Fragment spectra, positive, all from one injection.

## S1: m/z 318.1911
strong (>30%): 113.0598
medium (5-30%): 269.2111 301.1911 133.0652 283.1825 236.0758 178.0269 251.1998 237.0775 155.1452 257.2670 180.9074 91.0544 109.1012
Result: Fragments with one fitting formula: 113.0598 C6H9O2+, 109.1012 C8H13+, 91.0544 C7H7+. Ranked ion formulas (unconfirmed): C15H28NO6+ (score 0.13, explains 37%). Elutes at 4.0 min.

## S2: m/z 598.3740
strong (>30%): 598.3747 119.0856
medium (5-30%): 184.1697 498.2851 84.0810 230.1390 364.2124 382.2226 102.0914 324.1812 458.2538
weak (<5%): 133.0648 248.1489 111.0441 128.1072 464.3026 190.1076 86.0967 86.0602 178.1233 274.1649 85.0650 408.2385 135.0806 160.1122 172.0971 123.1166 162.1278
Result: Fragments with one fitting formula: 128.1072 C7H14NO+, 119.0856 C9H11+, 111.0441 C6H7O2+, 102.0914 C5H12NO+, 86.0967 C5H12N+, 86.0602 C4H8NO+, 85.0650 C5H9O+, 84.0810 C5H10N+. Possible markers: 84.0810 (lysine or pipecolate immonium). Ranked ion formulas (unconfirmed): C35H52NO7+ (score 0.83, explains 100%). Elutes at 4.2 min.

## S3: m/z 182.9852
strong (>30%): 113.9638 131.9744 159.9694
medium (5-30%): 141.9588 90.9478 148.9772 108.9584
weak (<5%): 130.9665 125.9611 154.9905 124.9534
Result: Likely iron adduct ion: FeC5H7N2O2+. Elutes at 4.2 min.

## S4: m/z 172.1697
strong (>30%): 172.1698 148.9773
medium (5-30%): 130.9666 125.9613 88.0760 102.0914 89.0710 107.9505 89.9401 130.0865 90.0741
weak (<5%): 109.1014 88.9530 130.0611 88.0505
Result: Fragment formulas: 109.1014 C8H13+, 102.0914 C5H12NO+, 88.0760 C4H10NO+. Ion C10H22NO+, likely [M+H]+ of C10H21NO; structure open. Elutes at 4.1 min.

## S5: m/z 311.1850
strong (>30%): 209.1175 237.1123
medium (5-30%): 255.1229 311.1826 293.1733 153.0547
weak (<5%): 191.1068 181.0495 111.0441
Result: Mass differences fit C4H8 to 255.1229. Main product ions: 255.1229 C13H19O5+, 237.1123 C13H17O4+, 209.1175 C12H17O3+. Ion C17H27O5+, likely [M+H]+ of C17H26O5; structure open. Elutes at 4.2 min.

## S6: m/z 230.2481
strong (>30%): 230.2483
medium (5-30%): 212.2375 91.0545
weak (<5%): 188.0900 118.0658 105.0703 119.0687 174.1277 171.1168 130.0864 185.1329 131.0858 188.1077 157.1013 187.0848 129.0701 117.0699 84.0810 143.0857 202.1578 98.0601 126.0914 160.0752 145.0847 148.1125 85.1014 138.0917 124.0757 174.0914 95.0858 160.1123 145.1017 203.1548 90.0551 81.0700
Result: Mass differences fit H2O to 212.2375. Fragment formulas: 212.2375 C14H30N+, 85.1014 C6H13+, 84.0810 C5H10N+. Ion C14H32NO+, likely [M+H]+ of C14H31NO; structure open. Elutes at 4.0 min.

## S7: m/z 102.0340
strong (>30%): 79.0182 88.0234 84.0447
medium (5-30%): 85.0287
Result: Tentative composition C7H4N+. Another ion of the same compound would help confirm this. Some main peaks are unassigned, so the spectrum may be mixed. Elutes at 3.9 min.

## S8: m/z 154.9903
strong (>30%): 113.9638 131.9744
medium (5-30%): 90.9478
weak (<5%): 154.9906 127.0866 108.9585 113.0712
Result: Likely inorganic or metal-containing ion. Elutes at 4.1 min.

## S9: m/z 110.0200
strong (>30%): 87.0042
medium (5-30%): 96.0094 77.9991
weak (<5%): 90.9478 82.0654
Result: Likely magnesium adduct ion: MgC2H4N3O+. A better scan would help confirm this. Elutes at 3.8 min.

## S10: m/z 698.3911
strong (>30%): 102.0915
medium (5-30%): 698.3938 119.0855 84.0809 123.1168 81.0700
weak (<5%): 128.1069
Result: Ranked ion formulas (unconfirmed): C39H56NO10+ (score 0.54, explains 93%). Under C39H56NO10+: peaks explained: 123.1168 C9H15+, 119.0855 C9H11+, 102.0915 C5H12NO+, 84.0809 C5H10N+. Elutes at 4.2 min.

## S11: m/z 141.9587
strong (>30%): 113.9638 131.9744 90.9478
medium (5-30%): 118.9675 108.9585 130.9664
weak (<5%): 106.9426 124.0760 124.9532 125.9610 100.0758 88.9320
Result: Likely inorganic or metal-containing ion. Elutes at 4.2 min.

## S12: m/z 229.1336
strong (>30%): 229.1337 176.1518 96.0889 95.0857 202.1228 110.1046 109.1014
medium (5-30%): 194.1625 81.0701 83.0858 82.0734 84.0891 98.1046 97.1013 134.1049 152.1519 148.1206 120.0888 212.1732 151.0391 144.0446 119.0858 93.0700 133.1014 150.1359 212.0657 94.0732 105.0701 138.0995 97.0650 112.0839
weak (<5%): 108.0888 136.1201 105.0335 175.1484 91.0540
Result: Mass differences fit HCN to 202.1228. Tentative composition C14H17N2O+. This spectrum alone may not be enough to confirm it. Elutes at 3.8 min.

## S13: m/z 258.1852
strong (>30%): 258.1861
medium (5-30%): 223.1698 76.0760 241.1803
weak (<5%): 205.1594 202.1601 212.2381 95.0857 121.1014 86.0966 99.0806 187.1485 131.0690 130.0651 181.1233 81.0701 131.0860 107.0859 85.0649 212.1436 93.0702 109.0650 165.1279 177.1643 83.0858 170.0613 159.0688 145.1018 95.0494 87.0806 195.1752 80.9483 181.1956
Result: Fragments with one fitting formula: 131.0860 C10H11+, 130.0651 C9H8N+, 121.1014 C9H13+, 99.0806 C6H11O+, 95.0857 C7H11+, 86.0966 C5H12N+, 81.0701 C6H9+, 76.0760 C3H10NO+. Elutes at 4.2 min.

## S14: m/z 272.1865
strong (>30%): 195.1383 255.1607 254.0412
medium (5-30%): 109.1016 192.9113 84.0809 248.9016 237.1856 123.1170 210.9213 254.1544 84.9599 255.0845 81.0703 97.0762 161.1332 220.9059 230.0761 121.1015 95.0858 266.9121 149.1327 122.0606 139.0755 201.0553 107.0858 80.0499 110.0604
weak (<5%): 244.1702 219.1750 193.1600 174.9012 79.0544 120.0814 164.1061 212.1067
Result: Mass differences fit NH3 to 255.1607. Fragments with one fitting formula: 149.1327 C11H17+, 123.1170 C9H15+, 121.1015 C9H13+, 109.1016 C8H13+, 97.0762 C5H9N2+, 95.0858 C7H11+, 84.0809 C5H10N+, 81.0703 C6H9+. Possible markers: 84.0809 (lysine or pipecolate immonium). Elutes at 3.9 min.

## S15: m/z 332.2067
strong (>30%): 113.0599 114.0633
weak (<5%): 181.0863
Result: Tentative composition C16H30NO6+. Elutes at 3.9 min.

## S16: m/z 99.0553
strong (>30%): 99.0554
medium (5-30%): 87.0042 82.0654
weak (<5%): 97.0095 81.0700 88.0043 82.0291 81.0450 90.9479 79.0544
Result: Mass differences fit NH3 to 82.0291, H2O to 81.0450. Peaks explained: 82.0291 C4H4NO+, 81.0450 C4H5N2+. Ion C4H7N2O+, likely [M+H]+ of C4H6N2O; structure open. Elutes at 4.2 min.

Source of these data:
Source: Homo sapiens
Instrument: Q Exactive
Material: tooth powder
Method: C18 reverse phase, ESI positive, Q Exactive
Extract: methanol-water (1:1)
Clinical group: no disease reported
Title: phase2 1000 teeth
